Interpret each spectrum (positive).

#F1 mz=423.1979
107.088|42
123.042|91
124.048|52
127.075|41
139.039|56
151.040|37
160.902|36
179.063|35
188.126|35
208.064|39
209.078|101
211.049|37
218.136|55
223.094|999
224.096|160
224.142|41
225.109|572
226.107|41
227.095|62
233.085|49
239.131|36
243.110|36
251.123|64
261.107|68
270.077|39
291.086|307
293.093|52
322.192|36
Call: Best ion formula, uncertain: C20H32NaO8+. Estimated probability 0.86. Retention time: 2.0 min.
Peaks:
- m/z 123.042 C5H8NaO2+
- m/z 127.075 C7H11O2+
- m/z 139.039 C7H7O3+
- m/z 209.078 C9H14NaO4+
- m/z 223.094 C10H16NaO4+
- m/z 225.109 C10H18NaO4+
- m/z 291.086 C13H16NaO6+

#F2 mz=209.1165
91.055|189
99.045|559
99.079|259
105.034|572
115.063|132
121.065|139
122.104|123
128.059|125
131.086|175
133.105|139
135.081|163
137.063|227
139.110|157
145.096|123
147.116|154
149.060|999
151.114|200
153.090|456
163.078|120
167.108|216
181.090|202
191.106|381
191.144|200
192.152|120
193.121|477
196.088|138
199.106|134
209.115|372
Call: Best ion formula, uncertain: C12H17O3+. May be an in-source fragment. Retention time: 2.6 min.

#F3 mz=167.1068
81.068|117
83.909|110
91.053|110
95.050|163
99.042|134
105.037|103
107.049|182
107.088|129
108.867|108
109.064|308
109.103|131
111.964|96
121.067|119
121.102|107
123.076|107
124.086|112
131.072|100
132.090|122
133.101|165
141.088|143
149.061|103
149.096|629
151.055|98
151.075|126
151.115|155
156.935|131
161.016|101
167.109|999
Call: Precursor loses H2O to 149.096, CH2O2 to 121.102. Ranked ion formulas (unconfirmed): C10H15O2+ (42% of fragment height). If right, neutral C10H14O2, [M+H]+. Assuming C10H15O2+: assigned ions: 151.075 C9H11O2+, 149.096 C10H13O+, 121.102 C9H13+, 109.064 C7H9O+, 107.049 C7H7O+, 95.050 C6H7O+. Retention time: 2.6 min.

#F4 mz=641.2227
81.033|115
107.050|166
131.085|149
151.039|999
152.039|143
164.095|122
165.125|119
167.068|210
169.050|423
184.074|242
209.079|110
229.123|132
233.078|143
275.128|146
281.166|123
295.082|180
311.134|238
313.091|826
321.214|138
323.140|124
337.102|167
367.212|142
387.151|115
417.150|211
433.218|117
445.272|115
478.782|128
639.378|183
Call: By mass alone: 131.085 C10H11+, 107.050 C7H7O+. Retention time: 3.5 min.

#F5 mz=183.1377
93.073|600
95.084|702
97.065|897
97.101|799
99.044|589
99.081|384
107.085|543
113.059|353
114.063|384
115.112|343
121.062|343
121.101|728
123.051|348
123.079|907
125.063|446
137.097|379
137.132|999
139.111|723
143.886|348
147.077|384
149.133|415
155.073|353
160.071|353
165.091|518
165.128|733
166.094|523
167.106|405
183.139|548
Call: C11H19O2+; most likely C11H18O2 as [M+H]+. No structure assigned. Retention time: 3.6 min.

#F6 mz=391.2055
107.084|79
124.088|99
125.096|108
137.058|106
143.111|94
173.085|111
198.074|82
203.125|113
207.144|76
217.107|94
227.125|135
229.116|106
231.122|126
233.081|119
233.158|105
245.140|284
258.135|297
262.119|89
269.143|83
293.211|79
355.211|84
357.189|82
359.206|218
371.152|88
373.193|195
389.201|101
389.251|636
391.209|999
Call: Precursor loses H2O to 373.193. Retention time: 3.7 min.

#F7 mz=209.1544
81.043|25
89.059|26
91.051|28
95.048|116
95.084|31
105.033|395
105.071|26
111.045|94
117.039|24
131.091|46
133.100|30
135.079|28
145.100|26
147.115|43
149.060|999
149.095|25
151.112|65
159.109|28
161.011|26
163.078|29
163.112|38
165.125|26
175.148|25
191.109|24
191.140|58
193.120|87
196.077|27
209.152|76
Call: Best ion formula, uncertain: C13H21O2+. Much of the strong signal is not assigned to this ion. Retention time: 4.5 min.

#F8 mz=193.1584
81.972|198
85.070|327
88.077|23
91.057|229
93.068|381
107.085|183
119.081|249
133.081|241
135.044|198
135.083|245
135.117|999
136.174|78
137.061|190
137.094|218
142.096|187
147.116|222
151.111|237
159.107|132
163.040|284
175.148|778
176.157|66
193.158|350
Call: C13H21O+; most likely C13H20O as [M+H]+. No structure assigned. Retention time: 4.8 min.

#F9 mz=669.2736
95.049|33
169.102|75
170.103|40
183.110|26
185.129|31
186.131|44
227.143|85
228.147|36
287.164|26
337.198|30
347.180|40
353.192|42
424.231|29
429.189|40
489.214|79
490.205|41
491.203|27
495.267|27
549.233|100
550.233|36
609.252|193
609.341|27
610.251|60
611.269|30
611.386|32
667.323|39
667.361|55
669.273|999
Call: Best ion formula, uncertain: C30H46NaO15+. Estimated probability 0.54. Retention time: 4.8 min.
Peaks:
- m/z 95.049 C6H7O+
- m/z 169.102 C13H13+
- m/z 227.143 C16H19O+
- m/z 287.164 C18H23O3+
- m/z 337.198 C17H30NaO5+
- m/z 347.180 C27H23+
- m/z 353.192 C17H30NaO6+
- m/z 429.189 C22H30NaO7+
- m/z 609.252 C28H42NaO13+
- m/z 669.273 precursor

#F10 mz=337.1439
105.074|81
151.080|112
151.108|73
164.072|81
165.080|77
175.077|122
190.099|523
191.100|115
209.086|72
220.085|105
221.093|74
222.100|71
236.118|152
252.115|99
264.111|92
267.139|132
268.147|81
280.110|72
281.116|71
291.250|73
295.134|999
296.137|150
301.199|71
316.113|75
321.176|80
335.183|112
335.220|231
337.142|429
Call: Best ion formula, uncertain: C21H21O4+. Estimated probability 0.78. Retention time: 4.8 min.
Peaks:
- m/z 190.099 C12H14O2+•
- m/z 267.139 C18H19O2+
- m/z 281.116 C18H17O3+
- m/z 295.134 C19H19O3+
- m/z 337.142 precursor

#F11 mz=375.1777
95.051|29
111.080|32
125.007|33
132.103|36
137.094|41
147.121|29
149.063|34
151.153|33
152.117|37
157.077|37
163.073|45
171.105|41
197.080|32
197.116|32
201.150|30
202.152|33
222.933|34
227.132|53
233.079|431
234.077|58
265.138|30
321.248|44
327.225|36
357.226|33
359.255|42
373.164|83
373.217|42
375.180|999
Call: Best ion formula, uncertain: C19H28NaO6+. This scan alone may not settle the call. Estimated probability 0.78. Retention time: 5.3 min.
Peaks:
- m/z 111.080 C7H11O+
- m/z 137.094 C7H14NaO+
- m/z 163.073 C8H12NaO2+
- m/z 197.080 C10H13O4+
- m/z 197.116 C11H17O3+
- m/z 201.150 C11H21O3+
- m/z 233.079 C11H14NaO4+
- m/z 375.180 precursor

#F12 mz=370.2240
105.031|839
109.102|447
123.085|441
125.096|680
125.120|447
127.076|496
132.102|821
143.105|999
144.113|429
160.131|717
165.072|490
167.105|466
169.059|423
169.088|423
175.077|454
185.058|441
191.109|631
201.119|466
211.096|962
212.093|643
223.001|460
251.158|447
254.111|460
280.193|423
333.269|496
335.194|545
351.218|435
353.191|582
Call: Best ion formula, uncertain: C19H32NO6+. This ion alone may not settle the call. Much of the strong signal is not assigned to this ion. Retention time: 5.3 min.

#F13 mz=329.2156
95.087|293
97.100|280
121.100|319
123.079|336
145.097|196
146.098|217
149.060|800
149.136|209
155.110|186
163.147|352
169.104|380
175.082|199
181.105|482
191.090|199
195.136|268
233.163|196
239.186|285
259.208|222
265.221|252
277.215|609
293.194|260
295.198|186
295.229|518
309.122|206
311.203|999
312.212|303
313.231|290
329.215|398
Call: Precursor loses H2O to 311.203, 2 H2O to 293.194. Ranked ion formulas (unconfirmed): C18H33O3S+ (46% of fragment height). Retention time: 5.3 min.

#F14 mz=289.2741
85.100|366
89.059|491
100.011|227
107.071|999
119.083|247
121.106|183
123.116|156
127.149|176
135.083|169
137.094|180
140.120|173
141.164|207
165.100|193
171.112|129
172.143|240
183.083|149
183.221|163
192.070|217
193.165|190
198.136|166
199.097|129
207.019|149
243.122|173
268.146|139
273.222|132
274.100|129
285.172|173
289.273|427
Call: Best ion formula, uncertain: C17H37O3+. Much of the strong signal is not assigned to this ion. Retention time: 7.0 min.

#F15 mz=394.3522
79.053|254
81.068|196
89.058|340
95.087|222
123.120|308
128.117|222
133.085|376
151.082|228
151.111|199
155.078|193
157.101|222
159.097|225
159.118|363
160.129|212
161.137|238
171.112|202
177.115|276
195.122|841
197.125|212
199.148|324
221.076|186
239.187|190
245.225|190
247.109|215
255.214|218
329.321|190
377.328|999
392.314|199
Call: Best ion formula, uncertain: C21H48NO5+. Retention time: 7.5 min.

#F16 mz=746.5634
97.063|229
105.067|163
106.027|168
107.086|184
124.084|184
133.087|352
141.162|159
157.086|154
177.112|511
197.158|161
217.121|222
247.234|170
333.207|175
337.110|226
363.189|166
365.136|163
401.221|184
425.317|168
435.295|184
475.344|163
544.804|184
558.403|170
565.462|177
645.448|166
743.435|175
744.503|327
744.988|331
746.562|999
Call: Best ion formula, uncertain: C37H80NO13+. Retention time: 7.6 min.

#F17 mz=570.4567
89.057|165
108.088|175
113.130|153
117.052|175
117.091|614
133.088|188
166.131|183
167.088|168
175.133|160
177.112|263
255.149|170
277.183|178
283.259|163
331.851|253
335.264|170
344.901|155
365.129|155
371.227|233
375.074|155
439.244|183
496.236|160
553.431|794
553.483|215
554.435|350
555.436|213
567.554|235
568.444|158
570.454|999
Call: Best ion formula, uncertain: C29H64NO9+. This spectrum alone may not be enough to confirm it. Retention time: 9.3 min.

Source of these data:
Organism: Homo sapiens
Mass spectrometer: maXis
Preparation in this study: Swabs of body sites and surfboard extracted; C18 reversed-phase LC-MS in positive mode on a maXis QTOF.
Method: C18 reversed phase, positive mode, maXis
Material: surfboard surface swab
Project: Surferbiome Ireland
Accession: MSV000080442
